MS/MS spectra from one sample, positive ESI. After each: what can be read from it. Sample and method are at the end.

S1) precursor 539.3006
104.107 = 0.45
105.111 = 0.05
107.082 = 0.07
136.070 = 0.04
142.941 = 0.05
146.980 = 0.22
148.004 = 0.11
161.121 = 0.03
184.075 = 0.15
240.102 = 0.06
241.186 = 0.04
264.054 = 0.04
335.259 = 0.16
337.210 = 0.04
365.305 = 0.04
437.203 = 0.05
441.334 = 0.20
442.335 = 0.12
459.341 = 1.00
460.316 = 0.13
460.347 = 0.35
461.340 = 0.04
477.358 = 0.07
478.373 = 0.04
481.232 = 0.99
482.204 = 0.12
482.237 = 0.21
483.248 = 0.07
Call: Ion formula C27H48NaO7S+; adduct and structure open. A better scan would help confirm this. Some main peaks are unassigned, so the spectrum may be mixed. Eluted at 330 s.

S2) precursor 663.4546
311.305 = 0.09
363.171 = 0.04
383.133 = 0.13
439.059 = 0.03
439.203 = 0.33 [C26H32O4P+]
440.198 = 0.08
495.190 = 0.15
495.266 = 1.00 [C30H40O4P+]
496.182 = 0.06
496.267 = 0.40
497.273 = 0.06
551.202 = 0.04
551.329 = 0.58 [C34H48O4P+]
552.328 = 0.18
553.323 = 0.05
607.387 = 0.15 [C38H56O4P+ (loss of C4H8)]
608.392 = 0.08
663.452 = 0.07 [C42H64O4P+ (precursor)]
Call: [M+H]+ of C42H63O4P, probably Tris(2,4-di-tert-butylphenyl)phosphate, CC(C)(C)c1ccc(OP(=O)(Oc2ccc(C(C)(C)C)cc2C(C)(C)C)Oc2ccc(C(C)(C)C)cc2C(C)(C)C)c(C(C)(C)C)c1. Eluted at 593 s.
Ranked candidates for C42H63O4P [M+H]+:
Tris(2,4-di-tert-butylphenyl)phosphate, CC(C)(C)c1ccc(OP(=O)(Oc2ccc(C(C)(C)C)cc2C(C)(C)C)Oc2ccc(C(C)(C)C)cc2C(C)(C)C)c(C(C)(C)C)c1, p=0.83
none of these, p=0.17

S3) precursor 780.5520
146.982 = 0.29 [C2H5NaO4P+]
184.073 = 1.00
575.497 = 0.06
597.482 = 0.18
598.485 = 0.07
721.474 = 0.12 [C39H71NaO8P+ (loss of C3H9N)]
722.488 = 0.04
780.559 = 0.12 [C42H80NNaO8P+ (precursor)]
Call: Ion formula probably C42H80NNaO8P+. Eluted at 343 s.

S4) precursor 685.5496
317.206 = 1.00 [C18H30NaO3+]
318.208 = 0.17
319.217 = 0.06
685.554 = 0.27 [C45H74NaO3+ (precursor)]
Call: Ion C45H74NaO3+, likely [M+Na]+ of C45H74O3; structure open. Eluted at 653 s.

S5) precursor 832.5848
146.980 = 1.00
164.997 = 0.10
184.073 = 0.56 [C5H15NO4P+]
226.951 = 0.11
627.349 = 0.06
627.524 = 0.06
629.523 = 0.09 [C37H74O5P+]
629.555 = 0.11
647.492 = 0.10 [C42H65NO4+•]
649.405 = 0.08
649.509 = 0.50
650.514 = 0.23
651.455 = 0.07
651.531 = 0.37
652.490 = 0.10
652.542 = 0.20
652.598 = 0.13
653.553 = 0.06
771.511 = 0.06
773.514 = 0.29 [C45H74O8P+ (loss of C3H9N)]
774.479 = 0.15
774.521 = 0.08
775.487 = 0.11
775.529 = 0.17 [C45H76O8P+ (loss of C3H7N)]
776.531 = 0.10
776.592 = 0.11 [C46H83NO6P+ (loss of C2O2)]
777.535 = 0.05
832.576 = 0.21 [C48H83NO8P+ (precursor)]
Call: Ion formula probably C48H83NO8P+. Class: Glycerophospholipids. Eluted at 573 s.

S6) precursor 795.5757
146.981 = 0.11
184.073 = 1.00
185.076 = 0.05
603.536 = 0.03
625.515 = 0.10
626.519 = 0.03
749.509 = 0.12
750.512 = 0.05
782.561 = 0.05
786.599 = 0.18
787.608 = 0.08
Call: Ion formula probably C45H81NO8P+. Eluted at 532 s.

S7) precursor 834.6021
146.984 = 0.87 [C4H4O4P+]
164.995 = 0.09 [C4H6O5P+]
184.030 = 0.07
184.073 = 1.00 [C5H15NO4P+]
185.077 = 0.05
226.936 = 0.07
341.310 = 0.08
627.556 = 0.05
629.552 = 0.10
630.557 = 0.09
649.517 = 0.38
650.527 = 0.17
651.424 = 0.06
651.535 = 0.30
652.540 = 0.23
652.599 = 0.17
653.540 = 0.07
653.604 = 0.08
655.568 = 0.14
773.503 = 0.17
774.467 = 0.06
774.513 = 0.07
775.528 = 0.38 [C45H76O8P+ (loss of C3H9N)]
776.530 = 0.12
777.552 = 0.08
778.616 = 0.06
832.580 = 0.23
834.599 = 0.42 [C48H85NO8P+ (precursor)]
Call: Likely the lipid PC 40:6 (C48H84NO8P, [M+H]+). A better scan would help confirm this. Eluted at 583 s.

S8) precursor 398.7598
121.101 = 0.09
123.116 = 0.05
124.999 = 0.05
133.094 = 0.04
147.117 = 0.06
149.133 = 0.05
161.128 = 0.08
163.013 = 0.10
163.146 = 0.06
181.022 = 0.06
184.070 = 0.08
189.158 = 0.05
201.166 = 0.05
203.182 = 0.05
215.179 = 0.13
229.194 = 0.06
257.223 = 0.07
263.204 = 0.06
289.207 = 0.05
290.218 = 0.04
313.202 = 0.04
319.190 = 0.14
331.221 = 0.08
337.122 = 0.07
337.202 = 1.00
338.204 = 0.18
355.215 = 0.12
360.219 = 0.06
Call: By mass alone: 149.133 C11H17+, 147.117 C11H15+, 121.101 C9H13+. Eluted at 372 s.

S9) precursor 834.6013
146.980 = 1.00
165.002 = 0.08
184.044 = 0.06
184.073 = 0.83 [C5H15NO4P+]
185.079 = 0.07
226.949 = 0.05
267.263 = 0.06
627.533 = 0.09 [C41H71O4+]
629.538 = 0.16
630.562 = 0.12
631.563 = 0.06 [C41H75O4+]
649.523 = 0.36
650.528 = 0.13
651.450 = 0.08
651.494 = 0.20
651.530 = 0.24
652.531 = 0.14
653.566 = 0.05
654.532 = 0.06
773.429 = 0.05
773.523 = 0.12
774.524 = 0.06
775.516 = 0.16
776.482 = 0.08
776.559 = 0.09 [C45H79NO7P+ (loss of C3H6O)]
777.607 = 0.06
832.512 = 0.09
832.575 = 0.14
Call: Ion formula probably C48H85NO8P+. Eluted at 585 s.

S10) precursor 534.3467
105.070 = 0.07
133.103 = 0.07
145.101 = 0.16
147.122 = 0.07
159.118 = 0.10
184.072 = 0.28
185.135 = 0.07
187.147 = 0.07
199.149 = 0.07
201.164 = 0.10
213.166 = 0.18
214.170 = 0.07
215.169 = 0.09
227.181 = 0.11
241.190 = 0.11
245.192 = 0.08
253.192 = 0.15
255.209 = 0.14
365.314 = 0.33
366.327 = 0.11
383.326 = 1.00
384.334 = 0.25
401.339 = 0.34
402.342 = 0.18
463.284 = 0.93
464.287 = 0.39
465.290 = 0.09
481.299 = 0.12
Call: Ion C27H52NO7S+, likely [M+NH4]+ of C27H48O7S; structure open. Eluted at 328 s.

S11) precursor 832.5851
146.957 = 0.16
146.982 = 1.00
158.964 = 0.11
164.994 = 0.08 [C4H6O5P+]
184.076 = 0.38 [C12H10NO+]
203.184 = 0.08
226.945 = 0.21
341.299 = 0.10
627.530 = 0.07 [C41H71O4+]
628.540 = 0.10
629.551 = 0.16 [C41H73O4+]
630.570 = 0.10
649.405 = 0.07
649.439 = 0.08
649.517 = 0.52
650.466 = 0.08
650.530 = 0.12
651.529 = 0.23
652.463 = 0.07
652.539 = 0.17
653.542 = 0.12
773.510 = 0.40 [C45H74O8P+ (loss of C3H9N)]
774.518 = 0.10
775.531 = 0.27 [C45H76O8P+ (loss of C3H7N)]
776.519 = 0.09 [C44H75NO8P+ (loss of C4H8)]
776.570 = 0.08
777.465 = 0.06
832.577 = 0.21 [C48H83NO8P+ (precursor)]
Call: Ion formula probably C48H83NO8P+. Eluted at 578 s.

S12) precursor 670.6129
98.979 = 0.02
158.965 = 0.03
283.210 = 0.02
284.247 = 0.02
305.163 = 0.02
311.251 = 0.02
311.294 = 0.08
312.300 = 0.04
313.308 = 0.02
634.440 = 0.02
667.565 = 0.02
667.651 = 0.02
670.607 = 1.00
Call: Likely inorganic or metal-containing ion. A better scan would help confirm this. Eluted at 684 s.

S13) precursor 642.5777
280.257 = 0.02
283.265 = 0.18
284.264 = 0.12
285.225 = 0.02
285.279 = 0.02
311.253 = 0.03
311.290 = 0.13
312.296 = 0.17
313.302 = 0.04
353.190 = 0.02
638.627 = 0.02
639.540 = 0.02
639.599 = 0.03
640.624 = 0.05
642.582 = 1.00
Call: Ion formula probably C42H76NO3+. A better scan would help confirm this. Eluted at 637 s.

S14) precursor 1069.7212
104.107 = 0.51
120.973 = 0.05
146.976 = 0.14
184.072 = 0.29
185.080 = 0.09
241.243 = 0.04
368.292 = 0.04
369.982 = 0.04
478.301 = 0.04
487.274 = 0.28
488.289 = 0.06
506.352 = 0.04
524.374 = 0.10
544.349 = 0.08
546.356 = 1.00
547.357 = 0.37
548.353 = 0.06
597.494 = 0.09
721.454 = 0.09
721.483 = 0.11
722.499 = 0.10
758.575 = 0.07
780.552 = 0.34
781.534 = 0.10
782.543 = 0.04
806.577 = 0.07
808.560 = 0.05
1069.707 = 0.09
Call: Ion formula C52H108N2NaO14P2+; adduct and structure open. Eluted at 388 s.

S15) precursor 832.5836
133.100 = 0.04 [C10H13+]
146.980 = 1.00
164.991 = 0.10
167.053 = 0.04
184.043 = 0.08
184.070 = 0.46
226.950 = 0.07
341.300 = 0.06
469.246 = 0.05
625.523 = 0.05
627.527 = 0.10
629.548 = 0.11 [C41H73O4+]
647.503 = 0.07
649.511 = 0.50
650.523 = 0.16
651.529 = 0.31
652.525 = 0.12
652.580 = 0.07
653.540 = 0.06
773.374 = 0.05
773.512 = 0.21 [C45H74O8P+ (loss of C3H9N)]
774.514 = 0.17 [C45H75O8P+•]
775.386 = 0.06
775.517 = 0.23 [C44H74NO8P+•]
776.535 = 0.13
776.587 = 0.05
830.590 = 0.05
832.575 = 0.18 [C48H83NO8P+ (precursor)]
Call: Ion formula probably C48H83NO8P+. A better scan would help confirm this. Eluted at 570 s.

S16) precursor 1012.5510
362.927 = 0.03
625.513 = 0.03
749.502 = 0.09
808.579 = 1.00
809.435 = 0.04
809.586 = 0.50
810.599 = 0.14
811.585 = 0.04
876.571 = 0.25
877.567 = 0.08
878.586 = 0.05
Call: Ion formula probably C53H84NNaO14P+. Eluted at 580 s.

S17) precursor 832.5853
131.089 = 0.04
146.983 = 0.58
184.072 = 1.00 [C5H15NO4P+]
185.074 = 0.06
627.544 = 0.07
629.546 = 0.06 [C41H73O4+]
649.513 = 0.31
650.526 = 0.12
651.534 = 0.12
652.516 = 0.04
652.591 = 0.03
653.544 = 0.05
773.525 = 0.15
774.487 = 0.08
775.503 = 0.06
776.536 = 0.05
808.589 = 0.04
832.588 = 0.15 [C48H83NO8P+ (precursor)]
Call: Likely the lipid PC 40:7 (C48H82NO8P, [M+H]+). Eluted at 538 s.

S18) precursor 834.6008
146.982 = 0.98 [C2H5NaO4P+]
184.073 = 1.00
226.947 = 0.06
341.302 = 0.07
469.265 = 0.06
491.240 = 0.07
627.543 = 0.11
628.540 = 0.07
629.560 = 0.09
630.551 = 0.06
649.518 = 0.52
650.523 = 0.29
651.530 = 0.36
652.468 = 0.06
652.533 = 0.22
652.585 = 0.07
653.550 = 0.11
653.609 = 0.09
654.612 = 0.06
773.513 = 0.25
774.501 = 0.12
775.529 = 0.25
776.537 = 0.14
776.613 = 0.07
777.538 = 0.11 [C43H79NaO8P+ (loss of C3H7N)]
778.579 = 0.06
832.560 = 0.15
834.604 = 0.18 [C46H86NNaO8P+ (precursor)]
Call: Ion formula probably C46H86NNaO8P+. A better scan would help confirm this. Eluted at 572 s.

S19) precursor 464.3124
107.090 = 0.06
109.102 = 0.06
126.022 = 0.05
135.120 = 0.09
136.118 = 0.05
137.131 = 0.05 [C10H17+]
147.115 = 0.05
155.010 = 0.10 [C3H8O5P+]
161.130 = 0.09
175.144 = 0.08
184.070 = 0.14
189.158 = 0.05
198.054 = 0.07
201.161 = 0.11
215.180 = 0.05 [C16H23+]
229.183 = 0.06
257.218 = 0.07
292.252 = 0.07
292.298 = 1.00 [C20H38N+]
293.305 = 0.20
294.304 = 0.05
310.309 = 0.33 [C20H40NO+]
311.280 = 0.06
311.314 = 0.14
367.327 = 0.05
390.278 = 0.08 [C20H41NO4P+ (loss of C3H6O2)]
446.309 = 0.05
464.314 = 0.09 [C23H47NO6P+ (precursor)]
Call: Likely the lipid LPE O-18:2 (C23H46NO6P, [M+H]+). Eluted at 373 s.

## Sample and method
Source given for the study: animalia
MS platform: maXis
Preparation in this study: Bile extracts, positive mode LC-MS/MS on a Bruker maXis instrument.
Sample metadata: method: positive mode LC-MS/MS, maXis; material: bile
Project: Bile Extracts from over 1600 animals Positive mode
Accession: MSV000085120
